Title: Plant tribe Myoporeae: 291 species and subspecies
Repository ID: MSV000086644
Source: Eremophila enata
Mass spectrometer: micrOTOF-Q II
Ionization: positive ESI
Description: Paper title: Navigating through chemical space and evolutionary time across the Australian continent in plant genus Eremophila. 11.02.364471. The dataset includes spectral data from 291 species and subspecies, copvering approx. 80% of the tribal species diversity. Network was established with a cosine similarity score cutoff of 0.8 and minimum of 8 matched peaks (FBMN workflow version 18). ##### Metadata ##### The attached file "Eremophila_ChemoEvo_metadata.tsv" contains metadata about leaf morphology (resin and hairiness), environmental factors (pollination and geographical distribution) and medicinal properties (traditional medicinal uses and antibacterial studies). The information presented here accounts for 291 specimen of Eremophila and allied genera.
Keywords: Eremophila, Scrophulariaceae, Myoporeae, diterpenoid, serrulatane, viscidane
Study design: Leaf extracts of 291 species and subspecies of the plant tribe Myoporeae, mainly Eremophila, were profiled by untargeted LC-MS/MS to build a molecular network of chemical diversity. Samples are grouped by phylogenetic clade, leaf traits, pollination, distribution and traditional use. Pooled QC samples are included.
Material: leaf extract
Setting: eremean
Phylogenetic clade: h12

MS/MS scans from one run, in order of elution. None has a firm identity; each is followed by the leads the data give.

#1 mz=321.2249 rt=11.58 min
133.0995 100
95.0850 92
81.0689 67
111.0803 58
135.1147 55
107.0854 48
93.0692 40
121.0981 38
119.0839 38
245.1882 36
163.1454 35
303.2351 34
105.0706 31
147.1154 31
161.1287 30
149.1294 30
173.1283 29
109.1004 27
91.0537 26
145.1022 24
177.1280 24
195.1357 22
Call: Best ion formula, uncertain: C16H33O6+. This spectrum alone may not be enough to confirm it. Some main peaks are unassigned, so the spectrum may be mixed.

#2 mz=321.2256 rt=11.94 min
133.0992 100
275.2345 57
159.1166 56 C12H15+
81.0687 50 C6H9+
91.0524 39 C7H7+
93.0683 34 C7H9+
105.0680 30 C8H9+
107.0854 30 C8H11+
145.1057 30
119.0835 28 C9H11+
85.0625 27
201.1659 25 C15H21+
95.0860 24 C7H11+
135.1175 23 C10H15+
161.1306 22 C12H17+
147.1164 22 C11H15+
173.1293 20
257.2312 20
285.2186 20
131.0839 20 C10H11+
276.2398 19
177.1285 19
Call: Best ion formula, uncertain: C16H33O6+. This spectrum alone may not be enough to confirm it.

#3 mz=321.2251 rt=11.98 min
275.2355 100
133.0999 73
85.0637 54 C5H9O+
187.1471 45 C14H19+
81.0687 40 C6H9+
159.1145 39
95.0842 37 C7H11+
257.2256 36
131.0835 33 C10H11+
147.1149 32 C11H15+
161.1317 31 C12H17+
99.0809 25 C6H11O+
91.0532 25 C7H7+
109.0991 23
276.2396 22
145.0999 21 C11H13+
105.0686 21 C8H9+
107.0833 21
135.1168 20 C10H15+
121.0997 18
285.2191 16
69.0698 15 C5H9+
Call: Best ion formula, uncertain: C16H33O6+. This spectrum alone may not be enough to confirm it.

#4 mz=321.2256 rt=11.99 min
133.1005 100
275.2375 86
159.1165 49 C12H15+
85.0638 46 C5H9O+
81.0682 45 C6H9+
95.0851 39 C7H11+
147.1159 32 C11H15+
105.0687 31 C8H9+
257.2243 31
99.0794 29 C6H11O+
187.1459 22 C14H19+
276.2415 22
109.0994 21 C8H13+
91.0545 20 C7H7+
131.0824 20
145.1000 19 C11H13+
173.1310 18 C13H17+
161.1331 18 C12H17+
201.1642 18 C15H21+
229.1924 17
119.0859 17 C9H11+
285.2194 15
Call: Best ion formula, uncertain: C16H33O6+. This spectrum alone may not be enough to confirm it.

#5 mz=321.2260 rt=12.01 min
275.2369 100
133.0993 77
159.1153 54 C12H15+
85.0637 41 C5H9O+
81.0682 37 C6H9+
187.1448 33
95.0846 32 C7H11+
257.2275 31
99.0797 30 C6H11O+
91.0533 28 C7H7+
135.1148 26 C10H15+
147.1173 26 C11H15+
161.1295 26
107.0846 24 C8H11+
131.0835 23
276.2417 23
119.0845 22 C9H11+
175.1473 19 C13H19+
173.1285 18
105.0690 18 C8H9+
145.1009 17 C11H13+
201.1696 17
Call: Best ion formula, uncertain: C16H33O6+. This spectrum alone may not be enough to confirm it.

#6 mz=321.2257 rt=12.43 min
133.1000 100
95.0845 45 C7H11+
81.0689 39 C6H9+
135.1151 33 C10H15+
107.0844 32 C8H11+
147.1165 25 C11H15+
105.0699 25 C8H9+
109.1003 24 C8H13+
159.1139 22
303.2296 22
119.0855 21 C9H11+
161.1320 21 C12H17+
134.1035 20
173.1317 19 C13H17+
93.0690 18 C7H9+
121.1004 15
207.1352 15
91.0534 15 C7H7+
131.0856 15 C10H11+
187.1485 12 C14H19+
145.1001 12 C11H13+
201.1606 11
Call: Best ion formula, uncertain: C16H33O6+. This spectrum alone may not be enough to confirm it.

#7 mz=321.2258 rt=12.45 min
133.1001 100
95.0846 53 C7H11+
81.0688 33 C6H9+
135.1148 32 C10H15+
303.2274 30
107.0846 30 C8H11+
109.1006 27 C8H13+
147.1138 23
173.1309 21 C13H17+
105.0702 21 C8H9+
145.0995 21 C11H13+
121.0998 20
119.0845 19 C9H11+
161.1304 18 C12H17+
134.1034 17
159.1137 17
123.1155 15 C9H15+
201.1619 14 C15H21+
93.0691 14 C7H9+
207.1357 13 C13H19O2+
91.0538 13 C7H7+
131.0834 12
Call: Best ion formula, uncertain: C16H33O6+. This spectrum alone may not be enough to confirm it.

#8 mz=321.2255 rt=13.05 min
133.1002 100
95.0847 43 C7H11+
303.2314 42
135.1161 34 C10H15+
147.1158 26 C11H15+
105.0693 25 C8H9+
207.1364 22 C13H19O2+
81.0687 21 C6H9+
109.1001 18 C8H13+
173.1312 18 C13H17+
119.0845 17 C9H11+
107.0842 17 C8H11+
161.1306 17 C12H17+
275.2341 14
93.0695 14 C7H9+
121.1007 11
134.1030 11
91.0533 11 C7H7+
145.1000 10 C11H13+
159.1155 10 C12H15+
195.1380 10
304.2332 10
Call: Best ion formula, uncertain: C16H33O6+. This spectrum alone may not be enough to confirm it.

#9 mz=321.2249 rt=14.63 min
133.1001 100
81.0692 52 C6H9+
95.0836 49 C7H11+
121.1004 37
303.2336 35
93.0687 28 C7H9+
159.1141 27
173.1317 26 C13H17+
109.1002 25 C8H13+
135.1186 24 C10H15+
107.0836 24 C8H11+
119.0825 22
147.1164 22 C11H15+
105.0720 22
134.1024 21
207.1365 19 C13H19O2+
145.0998 18 C11H13+
161.1299 17
131.0833 15
83.0852 15 C6H11+
175.1412 15
149.1267 14
Call: Likely formula C16H32O6 ([M+H]+, ion C16H33O6+). This scan alone may not settle the call.

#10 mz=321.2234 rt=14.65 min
133.0999 100
95.0853 65 C7H11+
303.2277 51
105.0674 41
81.0677 39
147.1174 38 C11H15+
119.0837 34 C9H11+
93.0687 29 C7H9+
161.1316 29 C12H17+
135.1158 24 C10H15+
149.1357 23
107.0838 23 C8H11+
207.1364 20 C13H19O2+
109.0981 19
173.1345 16
275.2390 16
121.1006 16
91.0521 15
159.1166 14 C12H15+
123.1155 14 C9H15+
83.0843 13 C6H11+
257.2292 12
Call: Best ion formula, uncertain: C16H33O6+. This scan alone may not settle the call.

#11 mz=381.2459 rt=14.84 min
303.2319 100
123.1161 61 C9H15+
95.0842 56 C7H11+
133.0998 50
121.0999 48
161.1320 43 C12H17+
285.2190 42
109.0998 40 C8H13+
107.0830 40
145.0995 34 C11H13+
304.2377 30
267.2089 30
119.0845 29 C9H11+
135.1137 27
147.1145 27
83.0832 26
175.1423 26
187.1465 24 C14H19+
163.1474 24 C12H19+
159.1157 23 C12H15+
173.1303 22 C13H17+
149.1300 22
Call: Best ion formula, uncertain: C18H37O8+. This spectrum alone may not be enough to confirm it.
Ranked candidates for C18H36O8 [M+H]+: CC(O)COC(C)COC(C)COC(C)COC(C)COC(C)C(=O)O (in silico) (0.10); none of these (0.90)

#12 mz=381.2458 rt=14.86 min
303.2301 100
123.1161 68 C9H15+
95.0852 47 C7H11+
109.1002 43 C8H13+
107.0851 42 C8H11+
121.0998 38
285.2203 30
81.0694 28 C6H9+
161.1312 28 C12H17+
135.1165 28 C10H15+
133.0999 26
304.2339 26
187.1469 25 C14H19+
93.0684 25 C7H9+
175.1455 24
83.0842 23 C6H11+
267.2096 22
149.1302 22
257.2240 20
147.1153 20 C11H15+
163.1456 20
159.1146 20
Call: Best ion formula, uncertain: C18H37O8+. This spectrum alone may not be enough to confirm it.
Ranked candidates for C18H36O8 [M+H]+: CC(O)COC(C)COC(C)COC(C)COC(C)COC(C)C(=O)O (in silico) (0.10); none of these (0.90)

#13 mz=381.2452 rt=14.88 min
303.2305 100
123.1155 56 C9H15+
95.0849 46 C7H11+
121.0998 40
109.1000 39 C8H13+
107.0853 33 C8H11+
81.0685 30 C6H9+
135.1158 30 C10H15+
285.2199 29
149.1308 27 C11H17+
133.0998 24
147.1154 24 C11H15+
304.2341 23
175.1463 22 C13H19+
119.0842 21 C9H11+
161.1314 20 C12H17+
93.0688 20 C7H9+
83.0843 20 C6H11+
267.2088 20
145.0998 19 C11H13+
163.1463 17 C12H19+
187.1470 16 C14H19+
Call: Best ion formula, uncertain: C18H37O8+. This spectrum alone may not be enough to confirm it.
Ranked candidates for C18H36O8 [M+H]+: CC(O)COC(C)COC(C)COC(C)COC(C)COC(C)C(=O)O (in silico) (0.10); none of these (0.90)

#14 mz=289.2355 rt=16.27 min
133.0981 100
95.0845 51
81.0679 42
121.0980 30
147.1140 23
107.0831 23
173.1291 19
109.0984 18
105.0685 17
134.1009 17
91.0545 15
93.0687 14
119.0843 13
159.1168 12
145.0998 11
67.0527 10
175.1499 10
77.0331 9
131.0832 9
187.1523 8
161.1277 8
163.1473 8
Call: Best ion formula, uncertain: C16H33O4+. This ion alone may not settle the call. Some main peaks are unassigned, so the spectrum may be mixed.

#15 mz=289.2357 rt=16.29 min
133.1008 100
95.0850 35 C7H11+
81.0678 26
93.0679 23 C7H9+
105.0689 21 C8H9+
107.0854 19 C8H11+
91.0535 16 C7H7+
147.1159 15 C11H15+
121.0989 14
109.1021 14 C8H13+
119.0838 12 C9H11+
134.1059 11
131.0833 11
159.1131 10
173.1339 9 C13H17+
67.0536 9 C5H7+
135.1168 8 C10H15+
149.1297 7
145.1061 6
161.1297 6
83.0848 5 C6H11+
189.1608 5
Call: Best ion formula, uncertain: C16H33O4+. This ion alone may not settle the call.

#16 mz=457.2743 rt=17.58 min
303.2293 100 C20H31O2+
133.1004 17
123.1157 16 C9H15+
257.1901 13
321.2392 12 C20H33O3+
285.2162 11
304.2379 10
95.0853 9 C7H11+
109.1004 9 C8H13+
81.0679 8 C6H9+
135.1156 8 C10H15+
107.0856 8 C8H11+
121.0998 8
173.1343 6 C13H17+
189.1255 6 C13H17O+
221.1479 6
175.1460 5 C13H19+
145.0975 5
187.1481 5 C14H19+
201.1655 4 C15H21+
119.0860 4 C9H11+
147.1199 4
Call: Likely formula C24H40O8 ([M+H]+, ion C24H41O8+). This scan alone may not settle the call.

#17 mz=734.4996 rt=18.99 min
621.4447 100 C33H66O8P+
622.4545 50
603.4406 39
604.4353 21
303.2263 17
301.2193 17 C20H29O2+
319.2239 13 C20H31O3+
623.4564 12
285.2215 11 C20H29O+
681.4756 10 C35H70O10P+ loss of C3H3N
302.2184 10
133.0966 8
399.2163 7
623.5227 7
605.4474 6
157.0938 6
303.2793 5
273.2164 5
304.2377 5
664.4703 5
620.4108 5
539.3794 4
Call: Best ion formula, uncertain: C38H73NO10P+.

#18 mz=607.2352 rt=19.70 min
547.2475 100
548.2194 84
579.2509 74
273.1854 66
267.2084 63
549.3192 52
133.0985 46
317.1682 46 C17H26NaO4+
Call: Best ion formula, uncertain: C28H40NaO13+. This scan alone may not settle the call.

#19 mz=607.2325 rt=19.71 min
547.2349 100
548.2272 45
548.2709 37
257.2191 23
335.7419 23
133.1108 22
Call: Best ion formula, uncertain: C28H40NaO13+. This scan alone may not settle the call.

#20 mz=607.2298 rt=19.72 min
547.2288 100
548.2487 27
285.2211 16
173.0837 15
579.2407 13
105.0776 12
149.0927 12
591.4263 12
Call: Best ion formula, uncertain: C28H40NaO13+. This scan alone may not settle the call.

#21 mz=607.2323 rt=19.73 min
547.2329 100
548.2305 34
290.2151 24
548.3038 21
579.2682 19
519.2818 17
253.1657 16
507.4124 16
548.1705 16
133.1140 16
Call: Best ion formula, uncertain: C28H40NaO13+. This scan alone may not settle the call.

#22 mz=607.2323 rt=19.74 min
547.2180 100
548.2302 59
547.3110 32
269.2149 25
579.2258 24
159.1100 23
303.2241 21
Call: Best ion formula, uncertain: C28H40NaO13+. This scan alone may not settle the call.
